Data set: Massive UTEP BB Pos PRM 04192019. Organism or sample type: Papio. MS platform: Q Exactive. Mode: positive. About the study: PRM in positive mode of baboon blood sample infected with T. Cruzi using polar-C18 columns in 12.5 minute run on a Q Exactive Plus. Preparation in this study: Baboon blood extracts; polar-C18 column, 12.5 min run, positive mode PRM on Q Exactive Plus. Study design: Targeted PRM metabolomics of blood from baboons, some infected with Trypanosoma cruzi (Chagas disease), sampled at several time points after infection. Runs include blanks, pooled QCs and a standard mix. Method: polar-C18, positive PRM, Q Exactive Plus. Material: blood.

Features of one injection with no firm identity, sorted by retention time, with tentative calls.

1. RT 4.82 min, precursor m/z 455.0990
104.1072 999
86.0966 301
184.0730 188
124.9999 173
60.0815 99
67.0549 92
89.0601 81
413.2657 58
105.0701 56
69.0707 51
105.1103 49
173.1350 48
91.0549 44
Low-mass fragments fit 105.0701 C8H9+, 104.1072 C5H14NO+, 89.0601 C4H9O2+, 86.0966 C5H12N+, 69.0707 C5H9+, 67.0549 C5H7+, 60.0815 C3H10N+. No confident formula. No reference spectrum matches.

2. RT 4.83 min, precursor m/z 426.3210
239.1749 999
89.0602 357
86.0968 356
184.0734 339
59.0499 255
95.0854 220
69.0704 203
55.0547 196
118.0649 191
Low-mass fragments fit 89.0602 C4H9O2+, 86.0968 C5H12N+, 69.0704 C5H9+, 59.0499 C3H7O+, 55.0547 C4H7+. No confident formula. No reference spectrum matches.

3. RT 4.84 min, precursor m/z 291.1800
57.0705 999 C4H9+
69.0340 519 C4H5O+
129.0543 395 C6H9O3+
127.1117 325 C8H15O+
55.0550 235 C4H7+
83.0495 198 C5H7O+
91.0545 195 C7H7+
95.0858 127 C7H11+
81.0703 123 C6H9+
81.0338 117 C5H5O+
67.0549 114 C5H7+
79.0547 109 C6H7+
273.1692 101 C14H25O5+
133.0651 100 C9H9O+
111.0437 98 C6H7O2+
93.0701 97 C7H9+
109.1013 90 C8H13+
131.0855 90 C10H11+
105.0702 83 C8H9+
119.0858 79 C9H11+
85.0291 76 C4H5O2+
121.1013 73 C9H13+
71.0498 72 C4H7O+
69.0703 64 C5H9+
57.0339 64 C3H5O+
87.0443 63 C4H7O2+
121.0647 63 C8H9O+
71.0864 53 C5H11+
C14H27O6+; most likely C14H26O6 as [M+H]+. No structure assigned. (p = 0.88)

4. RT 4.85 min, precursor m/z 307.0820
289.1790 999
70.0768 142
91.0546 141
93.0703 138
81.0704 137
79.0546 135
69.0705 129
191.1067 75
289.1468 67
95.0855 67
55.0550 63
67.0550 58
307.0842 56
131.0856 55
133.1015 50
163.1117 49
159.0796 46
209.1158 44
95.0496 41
Ion formula probably C15H15O7+. The call may need more than this one scan.

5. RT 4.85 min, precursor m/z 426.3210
89.0601 999
59.0499 883 C3H7O+
133.0857 350
104.1068 201 C5H14NO+
184.0732 201
86.0969 155 C5H12N+
147.1022 133 C7H15O3+
124.9995 108
239.1755 108
67.0549 106 C5H7+
117.0908 101 C6H13O2+
297.8865 95
80.0549 88
113.9336 87
75.9871 84
199.7948 81
147.9664 80
89.8986 79
102.8909 75
Ion formula probably C24H44NO5+. (p = 0.70)

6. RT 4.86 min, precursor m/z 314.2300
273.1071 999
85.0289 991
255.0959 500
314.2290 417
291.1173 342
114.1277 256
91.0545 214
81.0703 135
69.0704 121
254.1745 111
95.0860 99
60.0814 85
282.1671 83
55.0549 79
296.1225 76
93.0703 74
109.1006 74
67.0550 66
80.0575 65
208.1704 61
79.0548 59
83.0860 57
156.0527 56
Low-mass fragments fit 114.1277 C7H16N+, 95.0860 C7H11+, 93.0703 C7H9+, 91.0545 C7H7+, 85.0289 C4H5O2+, 83.0860 C6H11+, 81.0703 C6H9+, 79.0548 C6H7+, 69.0704 C5H9+, 67.0550 C5H7+, 60.0814 C3H10N+, 55.0549 C4H7+. No confident formula. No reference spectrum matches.

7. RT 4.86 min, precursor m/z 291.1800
57.0706 999 C4H9+
69.0341 883 C4H5O+
105.0700 338 C8H9+
81.0703 331 C6H9+
147.0647 324 C6H11O4+
129.0547 204 C6H9O3+
55.0551 200 C4H7+
83.0497 196 C5H7O+
127.1113 190 C8H15O+
95.0860 189 C7H11+
91.0548 158 C7H7+
93.0703 156 C7H9+
273.1079 139
109.0653 122 C7H9O+
273.1703 122 C14H25O5+
145.1018 121 C11H13+
67.0550 120 C5H7+
109.1017 108 C8H13+
81.0343 106 C5H5O+
79.0547 104 C6H7+
133.0651 102 C9H9O+
56.9655 99
95.0493 99 C6H7O+
85.0287 90 C4H5O2+
161.0964 89 C11H13O+
111.0806 84 C7H11O+
129.9592 83
199.2546 74
C14H27O6+; most likely C14H26O6 as [M+H]+. No structure assigned. (p = 0.86)

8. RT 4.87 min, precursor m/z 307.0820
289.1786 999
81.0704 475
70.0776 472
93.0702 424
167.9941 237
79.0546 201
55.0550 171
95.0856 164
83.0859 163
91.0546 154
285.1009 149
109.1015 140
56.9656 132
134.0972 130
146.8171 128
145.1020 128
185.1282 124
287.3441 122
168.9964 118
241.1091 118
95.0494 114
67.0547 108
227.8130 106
Ion formula probably C16H11N4O3+. The call may need more than this one scan.

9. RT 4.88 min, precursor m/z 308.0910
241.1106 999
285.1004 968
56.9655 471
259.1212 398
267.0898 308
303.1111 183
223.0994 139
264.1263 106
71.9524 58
Reads as metal adduct ion. (p = 0.63)

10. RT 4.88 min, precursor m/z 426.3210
89.0600 999
59.0499 484 C3H7O+
133.0857 280
87.0443 162 C4H7O2+
73.0288 100 C3H5O2+
177.1115 85
103.0755 76 C5H11O2+
104.1072 66 C5H14NO+
86.0967 61 C5H12N+
184.0724 56
140.0668 51
109.0754 49
337.6974 46
111.9795 42
101.0597 42 C5H9O2+
Ion formula probably C24H44NO5+. (p = 0.70)

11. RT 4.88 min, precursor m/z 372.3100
107.0858 999 C8H11+
119.0857 934 C9H11+
93.0702 804 C7H9+
81.0704 672 C6H9+
95.0859 651 C7H11+
67.0548 500 C5H7+
133.1012 473 C10H13+
79.0547 421 C6H7+
105.0703 297 C8H9+
214.1669 292
121.1011 291 C9H13+
240.1825 280
91.0544 278 C7H7+
145.1012 271 C11H13+
137.0458 265
160.1198 244
120.0891 236
147.1163 234 C11H15+
159.1171 214 C12H15+
172.1213 206
184.0739 199
146.1049 193
200.1505 188
199.1475 181 C15H19+
131.0856 181 C10H11+
109.1013 179 C8H13+
69.0704 173 C5H9+
108.0891 172
Ion formula probably C21H42NO4+. (p = 0.87)

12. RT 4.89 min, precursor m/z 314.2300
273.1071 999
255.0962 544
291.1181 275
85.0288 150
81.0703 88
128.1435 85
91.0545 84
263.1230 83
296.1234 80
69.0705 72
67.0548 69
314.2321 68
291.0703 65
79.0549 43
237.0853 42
Ion formula probably C17H32NO4+. This scan alone may not settle the call. Some main peaks are unassigned, so the spectrum may be mixed.

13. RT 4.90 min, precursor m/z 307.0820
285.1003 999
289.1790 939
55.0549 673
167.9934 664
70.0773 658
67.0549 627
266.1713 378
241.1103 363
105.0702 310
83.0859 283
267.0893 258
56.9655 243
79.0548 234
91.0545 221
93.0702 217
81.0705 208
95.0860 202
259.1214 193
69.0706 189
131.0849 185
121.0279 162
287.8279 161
Ion formula probably C16H11N4O3+. The call may need more than this one scan.

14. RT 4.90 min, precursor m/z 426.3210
89.0600 999
59.0499 565 C3H7O+
133.0858 357
73.0288 218 C3H5O2+
103.0756 121 C5H11O2+
87.0446 110 C4H7O2+
184.0731 102
104.1071 102 C5H14NO+
86.0969 63 C5H12N+
215.8118 61
253.0073 60
297.9210 60
109.9350 55
121.8629 52
Ion formula probably C24H44NO5+. (p = 0.70)

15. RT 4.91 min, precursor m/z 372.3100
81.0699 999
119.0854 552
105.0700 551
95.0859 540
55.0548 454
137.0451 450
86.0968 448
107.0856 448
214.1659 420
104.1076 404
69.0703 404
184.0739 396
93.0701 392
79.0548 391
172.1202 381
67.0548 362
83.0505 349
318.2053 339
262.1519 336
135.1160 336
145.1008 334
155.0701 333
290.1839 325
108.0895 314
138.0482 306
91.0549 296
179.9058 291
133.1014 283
Low-mass fragments fit 133.1014 C10H13+, 107.0856 C8H11+, 105.0700 C8H9+, 104.1076 C5H14NO+, 95.0859 C7H11+, 93.0701 C7H9+, 91.0549 C7H7+, 86.0968 C5H12N+, 83.0505 C5H7O+, 81.0699 C6H9+, 79.0548 C6H7+, 69.0703 C5H9+, 67.0548 C5H7+, 55.0548 C4H7+. Ranked ion formulas (unconfirmed): C21H42NO4+ 0.48. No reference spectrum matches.

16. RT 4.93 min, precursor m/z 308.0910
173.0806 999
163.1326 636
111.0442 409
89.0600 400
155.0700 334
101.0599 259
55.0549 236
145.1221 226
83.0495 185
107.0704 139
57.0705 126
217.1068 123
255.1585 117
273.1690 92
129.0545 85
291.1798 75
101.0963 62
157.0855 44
Low-mass fragments fit 107.0704 C4H11O3+, 89.0600 C4H9O2+, 57.0705 C4H9+, 55.0549 C4H7+. Ranked ion formulas (unconfirmed): C10H18N3O6S+ 0.19. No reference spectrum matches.

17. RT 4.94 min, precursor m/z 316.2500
86.0968 999 C5H12N+
70.0481 719
316.2487 559 C17H34NO4+ (precursor)
130.0500 542 C5H8NO3+
85.0287 473 C4H5O2+
256.2267 454 C15H30NO2+
70.0445 450
67.0548 414 C5H7+
288.1799 368
55.0549 325 C4H7+
69.0706 309 C5H9+
105.0704 263 C8H9+
275.0750 252
102.0553 243 C4H8NO2+
81.0701 231 C6H9+
104.1062 210 C5H14NO+
120.1334 206
Composition C17H34NO4+; not identified further. Likely class: Fatty Acyls. This scan alone may not settle the call. (p = 0.91)

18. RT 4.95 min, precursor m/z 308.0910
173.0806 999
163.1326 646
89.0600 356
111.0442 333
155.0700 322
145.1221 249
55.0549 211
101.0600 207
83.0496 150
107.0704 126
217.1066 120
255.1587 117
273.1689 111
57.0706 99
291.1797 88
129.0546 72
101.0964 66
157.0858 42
Low-mass fragments fit 107.0704 C4H11O3+, 89.0600 C4H9O2+, 57.0706 C4H9+, 55.0549 C4H7+. Ranked ion formulas (unconfirmed): C10H18N3O6S+ 0.15. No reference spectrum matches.

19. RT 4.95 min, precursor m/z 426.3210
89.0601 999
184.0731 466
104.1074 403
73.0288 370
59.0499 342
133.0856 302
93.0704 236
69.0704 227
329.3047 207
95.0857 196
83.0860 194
Low-mass fragments fit 104.1074 C5H14NO+, 95.0857 C7H11+, 93.0704 C7H9+, 89.0601 C4H9O2+, 83.0860 C6H11+, 73.0288 C3H5O2+, 69.0704 C5H9+, 59.0499 C3H7O+. No confident formula. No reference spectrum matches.
